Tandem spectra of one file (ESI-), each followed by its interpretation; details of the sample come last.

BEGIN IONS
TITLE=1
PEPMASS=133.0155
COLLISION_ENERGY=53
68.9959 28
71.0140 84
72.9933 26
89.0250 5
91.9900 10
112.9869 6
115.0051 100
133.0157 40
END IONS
Tentative composition C5HN4O-. A better scan would help confirm this. Retention 740 s.

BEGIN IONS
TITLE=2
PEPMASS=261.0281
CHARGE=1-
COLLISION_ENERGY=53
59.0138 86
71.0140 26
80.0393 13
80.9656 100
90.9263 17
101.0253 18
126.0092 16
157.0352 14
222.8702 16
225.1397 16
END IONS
Precursor loses C6H12O6 to 80.9656. Tentative formulas, best first: C6H13O9S- (54% of fragment height). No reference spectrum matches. Retention 740 s.

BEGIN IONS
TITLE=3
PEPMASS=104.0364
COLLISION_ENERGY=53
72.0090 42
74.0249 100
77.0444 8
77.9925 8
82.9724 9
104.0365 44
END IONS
Precursor loses CH2O to 74.0249. Formula: undetermined. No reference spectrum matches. Retention 743 s.

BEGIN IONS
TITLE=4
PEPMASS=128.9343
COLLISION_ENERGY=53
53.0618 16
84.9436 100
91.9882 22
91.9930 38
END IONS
Reads as inorganic or metal-containing ion. A better scan would help confirm this. Retention 743 s.

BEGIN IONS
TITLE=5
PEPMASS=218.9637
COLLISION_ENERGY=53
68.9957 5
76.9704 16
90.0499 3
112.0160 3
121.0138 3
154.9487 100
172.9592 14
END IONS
Tentative composition C3H7O7S2-. Retention 743 s.
Fragment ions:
  76.9704 CHO2S-
  154.9487 C2H3O4S2- (loss of CH2O2 + H2O)
  172.9592 C2H5O5S2- (loss of CH2O2)

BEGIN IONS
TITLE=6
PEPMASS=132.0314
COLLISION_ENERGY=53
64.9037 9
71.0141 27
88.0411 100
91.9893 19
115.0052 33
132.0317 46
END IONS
Precursor loses NH3 to 115.0052, CO2 to 88.0411. Formula: undetermined. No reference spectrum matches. Retention 746 s.

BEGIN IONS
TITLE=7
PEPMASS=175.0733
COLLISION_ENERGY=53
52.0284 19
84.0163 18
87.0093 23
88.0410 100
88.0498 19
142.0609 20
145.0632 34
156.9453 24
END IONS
Precursor loses CH2O to 145.0632. Formula: undetermined. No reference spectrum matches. Retention 747 s.

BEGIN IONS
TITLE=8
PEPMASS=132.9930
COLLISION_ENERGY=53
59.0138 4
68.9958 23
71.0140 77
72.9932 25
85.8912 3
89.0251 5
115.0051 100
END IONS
Formula: undetermined. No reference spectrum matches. The spectrum may be mixed. Retention 747 s.

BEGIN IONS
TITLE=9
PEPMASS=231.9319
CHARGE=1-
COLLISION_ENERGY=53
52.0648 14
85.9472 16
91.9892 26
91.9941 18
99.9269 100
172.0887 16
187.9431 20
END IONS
Reads as inorganic or metal-containing ion. A better scan would help confirm this. Retention 753 s.

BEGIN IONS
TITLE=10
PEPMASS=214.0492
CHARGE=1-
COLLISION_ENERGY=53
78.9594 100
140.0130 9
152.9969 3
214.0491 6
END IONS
Likely glycerol-3-phosphoethanolamine, NCCOP(=O)(O)OCC(O)CO (C5H14NO6P, [M-H]-). Class: Glycerophospholipids. Retention 759 s.
Fragment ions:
  78.9594 O3P- metaphosphate
  214.0491 precursor
Ranked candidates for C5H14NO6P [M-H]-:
  glycerol-3-phosphoethanolamine, NCCOP(=O)(O)OCC(O)CO (77%)
  NCCOP(=O)(O)OC(CO)CO (in silico) (3%)
  not listed (20%)

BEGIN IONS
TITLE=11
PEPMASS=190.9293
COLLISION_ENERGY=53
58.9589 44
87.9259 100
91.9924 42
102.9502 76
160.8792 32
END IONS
Reads as inorganic or metal-containing ion. Retention 759 s.

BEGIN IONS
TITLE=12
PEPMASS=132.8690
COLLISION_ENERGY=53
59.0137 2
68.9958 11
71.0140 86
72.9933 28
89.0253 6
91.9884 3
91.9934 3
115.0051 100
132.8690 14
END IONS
Formula: undetermined. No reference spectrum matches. The spectrum may be mixed. Retention 759 s.

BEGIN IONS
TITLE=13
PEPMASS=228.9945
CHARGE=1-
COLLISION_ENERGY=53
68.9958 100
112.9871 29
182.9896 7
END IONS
Tentative composition C4H3F6O4-. Retention 762 s.
Fragment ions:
  68.9958 CF3-
  182.9896 C3HF6O2- (loss of CH2O2)

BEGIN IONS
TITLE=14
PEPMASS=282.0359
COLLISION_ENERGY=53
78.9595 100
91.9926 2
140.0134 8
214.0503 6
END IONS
Likely glycerol-3-phosphoethanolamine, NCCOP(=O)(O)OCC(O)CO (C5H14NO6P, [M-H+HCOONa]-). Class: Glycerophospholipids. Another ion of the same compound would help confirm this. Retention 762 s.
Fragment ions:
  78.9595 O3P- metaphosphate

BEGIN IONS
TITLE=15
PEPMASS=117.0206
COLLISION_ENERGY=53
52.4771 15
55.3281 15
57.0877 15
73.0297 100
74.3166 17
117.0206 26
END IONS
Tentative composition C5HN4-. Another ion of the same compound would help confirm this. Retention 763 s.

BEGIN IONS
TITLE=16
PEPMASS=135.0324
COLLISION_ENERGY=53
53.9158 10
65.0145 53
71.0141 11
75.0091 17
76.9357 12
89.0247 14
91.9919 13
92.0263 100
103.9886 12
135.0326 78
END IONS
Precursor loses HNCO to 92.0263. Formula: undetermined. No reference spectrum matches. Retention 763 s.

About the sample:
Mass spectrometer: Thermo Q Exactive Orbitrap
Run type: pooled QC
Run details: treatment group: Quality Control; material: Duodenum; chromatography: HILIC; Merck SeQuant ZIC-HILIC (150 x 2.1 mm, 5 µm); sample source: Quality Control
Data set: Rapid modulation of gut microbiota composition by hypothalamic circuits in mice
